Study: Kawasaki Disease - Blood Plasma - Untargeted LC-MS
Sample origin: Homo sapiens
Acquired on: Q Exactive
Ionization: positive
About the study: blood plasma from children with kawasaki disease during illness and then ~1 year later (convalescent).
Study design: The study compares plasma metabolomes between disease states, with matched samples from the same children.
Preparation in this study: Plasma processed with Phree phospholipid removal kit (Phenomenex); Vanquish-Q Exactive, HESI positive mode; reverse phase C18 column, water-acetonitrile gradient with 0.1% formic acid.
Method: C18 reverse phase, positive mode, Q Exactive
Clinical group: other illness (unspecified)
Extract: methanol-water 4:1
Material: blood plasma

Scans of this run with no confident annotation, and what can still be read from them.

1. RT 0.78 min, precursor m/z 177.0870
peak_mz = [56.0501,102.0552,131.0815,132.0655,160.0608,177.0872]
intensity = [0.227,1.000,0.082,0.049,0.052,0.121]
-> Assigned ions: 102.0552 C4H8NO2+, 56.0501 C3H6N+. Likely Ethylenediaminediacetic acid, O=C(O)CNCCNCC(=O)O (C6H12N2O4, [M+H]+). Confidence 0.72.
Structure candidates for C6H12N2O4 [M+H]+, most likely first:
- Ethylenediaminediacetic acid, O=C(O)CNCCNCC(=O)O 72%
- 2-[2-aminoethyl(carboxymethyl)amino]acetic acid, NCCN(CC(=O)O)CC(=O)O 11%
- something else 17%

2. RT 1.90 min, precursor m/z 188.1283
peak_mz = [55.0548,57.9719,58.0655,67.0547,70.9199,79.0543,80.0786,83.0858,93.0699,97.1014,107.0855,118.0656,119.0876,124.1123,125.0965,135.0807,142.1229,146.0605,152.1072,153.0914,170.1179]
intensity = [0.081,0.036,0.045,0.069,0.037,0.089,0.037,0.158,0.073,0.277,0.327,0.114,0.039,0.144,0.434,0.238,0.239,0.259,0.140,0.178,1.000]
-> Assigned ions: 170.1179 C9H16NO2+, 125.0965 C8H13O+. [M+H]+ of C9H17NO3; best candidate, uncertain: 9-amino-9-oxononanoic acid, NC(=O)CCCCCCCC(=O)O. Likely class: Fatty Acyls. Confidence 0.51.
Structure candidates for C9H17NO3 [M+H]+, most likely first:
- 9-amino-9-oxononanoic acid, NC(=O)CCCCCCCC(=O)O 51%
- 8-amino-7-oxononanoic acid, CC(N)C(=O)CCCCCC(=O)O 7%
- 8-amino-2-methyl-8-oxooctanoic acid, CC(CCCCCC(N)=O)C(=O)O 5%
- something else 37%

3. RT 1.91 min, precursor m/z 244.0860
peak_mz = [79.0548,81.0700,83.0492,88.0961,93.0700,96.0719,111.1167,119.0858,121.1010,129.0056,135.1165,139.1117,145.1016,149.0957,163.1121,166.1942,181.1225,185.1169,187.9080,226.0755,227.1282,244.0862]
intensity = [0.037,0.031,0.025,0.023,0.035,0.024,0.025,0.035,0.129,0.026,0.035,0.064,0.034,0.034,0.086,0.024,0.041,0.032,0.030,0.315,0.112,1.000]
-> Losses from the precursor: H2O to 226.0755. Fragments with one fitting formula: 139.1117 C9H15O+, 111.1167 C8H15+, 93.0700 C7H9+, 81.0700 C6H9+, 79.0548 C6H7+.

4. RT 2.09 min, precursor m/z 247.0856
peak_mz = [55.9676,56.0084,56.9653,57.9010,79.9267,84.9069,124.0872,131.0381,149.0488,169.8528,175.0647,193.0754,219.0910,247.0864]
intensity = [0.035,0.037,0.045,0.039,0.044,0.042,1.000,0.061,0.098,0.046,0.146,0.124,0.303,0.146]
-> Probably not a sample metabolite as such: calcium adduct ion, CaC9H19O5+. Confidence 0.63.

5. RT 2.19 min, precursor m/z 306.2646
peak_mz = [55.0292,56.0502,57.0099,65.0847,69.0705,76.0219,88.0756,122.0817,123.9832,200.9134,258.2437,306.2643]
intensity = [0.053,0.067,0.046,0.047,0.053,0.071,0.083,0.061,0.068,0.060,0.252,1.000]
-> Assigned ions: 258.2437 C15H32NO2+, 122.0817 C4H12NO3+, 88.0756 C4H10NO+, 69.0705 C5H9+, 56.0502 C3H6N+. Ion formula probably C16H36NO4+. Confidence 0.50.
Structure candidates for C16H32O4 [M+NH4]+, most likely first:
- 10,16-dihydroxyhexadecanoic acid, O=C(O)CCCCCCCCC(O)CCCCCCO 13%
- something else 87%

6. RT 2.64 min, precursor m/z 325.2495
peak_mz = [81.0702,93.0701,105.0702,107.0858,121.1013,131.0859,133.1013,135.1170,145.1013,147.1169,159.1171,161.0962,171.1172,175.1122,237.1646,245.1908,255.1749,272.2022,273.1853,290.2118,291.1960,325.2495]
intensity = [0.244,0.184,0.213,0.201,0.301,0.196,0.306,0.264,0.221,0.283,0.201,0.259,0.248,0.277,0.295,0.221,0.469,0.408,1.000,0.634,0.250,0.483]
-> Formula candidates: C18H33N2O3+ 0.66. Top candidate: [M+H]+ of C18H32N2O3. Under C18H33N2O3+: peaks explained: 290.2118 C18H28NO2+, 272.2022 C18H26NO+, 133.1013 C10H13+, 121.1013 C9H13+. Losses from the precursor: H2O + NH3 to 290.2118.

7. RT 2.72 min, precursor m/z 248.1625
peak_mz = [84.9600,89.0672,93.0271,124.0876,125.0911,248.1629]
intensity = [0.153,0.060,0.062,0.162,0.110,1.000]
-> Ion formula C13H23NNaO2+; adduct and structure open. This ion alone may not settle the call.

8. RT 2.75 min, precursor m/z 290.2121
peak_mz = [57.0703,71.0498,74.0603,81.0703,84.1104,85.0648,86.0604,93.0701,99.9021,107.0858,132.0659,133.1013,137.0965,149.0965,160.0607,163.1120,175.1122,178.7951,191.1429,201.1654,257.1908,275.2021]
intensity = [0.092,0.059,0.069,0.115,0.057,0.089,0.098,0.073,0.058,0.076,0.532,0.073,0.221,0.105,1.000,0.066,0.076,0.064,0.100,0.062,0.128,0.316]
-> Peaks explained: 149.0965 C10H13O+, 137.0965 C9H13O+, 81.0703 C6H9+. Ion formula probably C18H28NO2+. Some main peaks are unassigned, so the spectrum may be mixed.
